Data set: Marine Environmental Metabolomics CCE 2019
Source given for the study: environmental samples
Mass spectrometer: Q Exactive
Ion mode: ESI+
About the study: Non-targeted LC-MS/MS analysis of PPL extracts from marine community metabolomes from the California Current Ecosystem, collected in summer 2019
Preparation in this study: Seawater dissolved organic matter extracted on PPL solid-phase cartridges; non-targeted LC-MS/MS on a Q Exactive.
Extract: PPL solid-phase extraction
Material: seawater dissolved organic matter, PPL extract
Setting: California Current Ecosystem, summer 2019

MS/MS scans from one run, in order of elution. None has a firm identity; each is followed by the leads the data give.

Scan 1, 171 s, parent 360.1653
80.0501 69
86.0970 23
98.0605 24
111.0445 16 C6H7O2+
122.0604 23
140.0706 29
158.0814 16 C7H12NO3+
173.0960 16 C12H13O+ (C4H13NO7 lost)
187.0750 17 C12H11O2+ (C4H15NO6 lost)
189.0910 30 C12H13O2+ (C4H13NO6 lost)
191.0702 16 C11H11O3+ (C5H15NO5 lost)
205.0865 25
215.1065 22 C14H15O2+ (C2H11NO6 lost)
217.0864 21 C13H13O3+ (C3H13NO5 lost)
219.0655 18
219.1013 18
233.0808 43 C13H13O4+ (C3H13NO4 lost)
233.1168 25
235.0972 23 C13H15O4+ (C3H11NO4 lost)
243.1017 22 C15H15O3+ (CH11NO5 lost)
247.0963 16
251.0916 34 C13H15O5+ (C3H11NO3 lost)
261.0761 37 C14H13O5+ (C2H13NO3 lost)
261.1122 38 C15H17O4+ (CH9NO4 lost)
279.0869 74 C14H15O6+ (C2H11NO2 lost)
279.1226 42
289.0713 18
289.1072 37 C16H17O5+ (H9NO3 lost)
297.0970 68 C14H17O7+ (C2H9NO lost)
297.1328 22
307.0814 55
307.1178 58 C16H19O6+ (2 H2O + NH3 lost)
325.0916 100
325.1284 80 C16H21O7+ (H2O + NH3 lost)
343.1024 55
343.1382 26
What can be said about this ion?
Composition C16H26NO8+; not identified further.

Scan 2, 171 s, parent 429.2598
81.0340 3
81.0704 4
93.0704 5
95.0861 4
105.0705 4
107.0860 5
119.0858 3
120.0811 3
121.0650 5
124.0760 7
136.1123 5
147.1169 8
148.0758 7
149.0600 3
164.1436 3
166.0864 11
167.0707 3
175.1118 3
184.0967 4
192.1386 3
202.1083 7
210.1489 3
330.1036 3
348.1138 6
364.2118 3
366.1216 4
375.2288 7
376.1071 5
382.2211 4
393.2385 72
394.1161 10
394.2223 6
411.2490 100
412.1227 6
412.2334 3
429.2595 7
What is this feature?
Ion C21H37N2O7+, likely [M+H]+ of C21H36N2O7; structure open.

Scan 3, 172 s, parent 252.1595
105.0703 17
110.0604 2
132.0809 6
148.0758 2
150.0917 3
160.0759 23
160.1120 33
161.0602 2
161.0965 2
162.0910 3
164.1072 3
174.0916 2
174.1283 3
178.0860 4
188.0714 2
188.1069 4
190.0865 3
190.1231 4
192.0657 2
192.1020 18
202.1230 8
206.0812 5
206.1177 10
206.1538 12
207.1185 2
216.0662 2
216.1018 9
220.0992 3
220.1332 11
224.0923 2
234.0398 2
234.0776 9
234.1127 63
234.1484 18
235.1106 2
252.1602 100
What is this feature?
Ion C14H22NO3+, likely [M+H]+ of C14H21NO3; structure open.

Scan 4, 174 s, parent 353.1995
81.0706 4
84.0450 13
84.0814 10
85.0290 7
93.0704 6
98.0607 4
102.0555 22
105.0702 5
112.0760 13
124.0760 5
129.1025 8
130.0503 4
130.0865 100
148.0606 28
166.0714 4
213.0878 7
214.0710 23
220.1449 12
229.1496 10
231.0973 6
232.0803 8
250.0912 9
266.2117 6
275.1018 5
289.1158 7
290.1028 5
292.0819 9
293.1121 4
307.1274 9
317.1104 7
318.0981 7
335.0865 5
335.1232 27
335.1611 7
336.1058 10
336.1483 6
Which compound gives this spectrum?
Small ions: 130.0865 C6H12NO2+, 129.1025 C6H13N2O+, 112.0760 C6H10NO+, 102.0555 C4H8NO2+, 93.0704 C7H9+, 85.0290 C4H5O2+, 84.0814 C5H10N+, 84.0450 C4H6NO+. No confident formula. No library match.

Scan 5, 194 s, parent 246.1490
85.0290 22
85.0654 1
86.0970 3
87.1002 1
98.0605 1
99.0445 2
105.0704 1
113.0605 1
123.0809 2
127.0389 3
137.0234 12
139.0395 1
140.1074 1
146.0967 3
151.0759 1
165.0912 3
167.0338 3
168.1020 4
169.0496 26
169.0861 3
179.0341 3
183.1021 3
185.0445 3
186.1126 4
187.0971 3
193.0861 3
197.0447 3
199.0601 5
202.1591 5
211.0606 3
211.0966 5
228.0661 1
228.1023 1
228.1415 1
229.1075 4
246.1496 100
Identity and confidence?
Best ion formula, uncertain: C15H20NO2+.

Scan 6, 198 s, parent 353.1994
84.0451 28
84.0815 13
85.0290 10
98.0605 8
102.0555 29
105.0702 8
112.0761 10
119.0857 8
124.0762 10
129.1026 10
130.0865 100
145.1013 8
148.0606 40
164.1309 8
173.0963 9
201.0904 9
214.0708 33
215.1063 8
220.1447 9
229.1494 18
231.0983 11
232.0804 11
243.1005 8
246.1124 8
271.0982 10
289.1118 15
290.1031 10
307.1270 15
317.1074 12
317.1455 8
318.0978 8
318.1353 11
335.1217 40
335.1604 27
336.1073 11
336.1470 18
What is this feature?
Small ions: 173.0963 C12H13O+, 130.0865 C6H12NO2+, 129.1026 C6H13N2O+, 124.0762 C7H10NO+, 119.0857 C9H11+, 112.0761 C6H10NO+, 105.0702 C8H9+, 102.0555 C4H8NO2+, 98.0605 C5H8NO+, 85.0290 C4H5O2+, 84.0815 C5H10N+, 84.0451 C4H6NO+. No confident formula. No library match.

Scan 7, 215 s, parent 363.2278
81.0707 2
95.0862 6 C7H11+
102.0555 2 C4H8NO2+
105.0704 24 C8H9+
109.1016 7 C8H13+
118.0501 8 C4H8NO3+
119.0859 9 C9H11+
121.0649 2 C8H9O+
131.0858 2 C10H11+
135.0809 2 C9H11O+
145.1012 5
147.0809 2
169.1008 3
183.1178 2 C14H15+ (C6H16N2O4 lost)
201.1645 2 C15H21+ (C5H10N2O4 lost)
211.1476 3
229.1583 5
245.1534 3
246.1853 3 C16H24NO+ (C4H7NO3 lost)
282.1065 2
299.1312 2
300.1207 2
301.1920 2 C18H25N2O2+ (C2H6O2 lost)
303.1331 2
310.1013 2
317.1104 2
317.1481 4
319.1663 2
319.2017 41
328.1088 2
331.1301 2
345.1068 4
345.1454 7
345.2177 5 C20H29N2O3+ (H2O lost)
346.1313 3
363.2299 100 C20H31N2O4+ precursor
Best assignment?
Composition C20H31N2O4+; not identified further.

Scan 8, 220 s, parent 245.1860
83.0497 1
86.0970 100 C5H12N+ (C7H13NO3 lost)
93.0704 2
95.0497 1
102.0554 3
107.0862 1
109.0655 1
111.0447 2
112.0080 3
114.0555 1
115.0868 2
116.0710 2
121.0651 2
123.0807 2
129.0101 2
132.1020 10 C6H14NO2+ (C6H11NO lost)
135.0807 1
139.0756 2
143.0836 2
146.9766 1
149.0601 1
149.0962 1
153.0551 2
163.0753 1
167.0704 4
173.0003 1
175.1087 1
181.0862 3
182.0901 1
195.0657 2
199.1239 2
199.1811 2
209.0811 1
227.0872 3
227.1182 7
228.0961 2
Identity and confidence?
Ion C12H25N2O3+, likely [M+H]+ of C12H24N2O3; structure open.
Candidates for C12H24N2O3 [M+H]+, with the chance of each: Leucylleucine, CC(C)CC(N)C(=O)NC(CC(C)C)C(=O)O, p=0.30; H-Leu-Ile-OH, CCC(C)C(NC(=O)C(N)CC(C)C)C(=O)O, p=0.04; H-Ile-Leu-OH, CCC(C)C(N)C(=O)NC(CC(C)C)C(=O)O, p=0.03; other, p=0.63
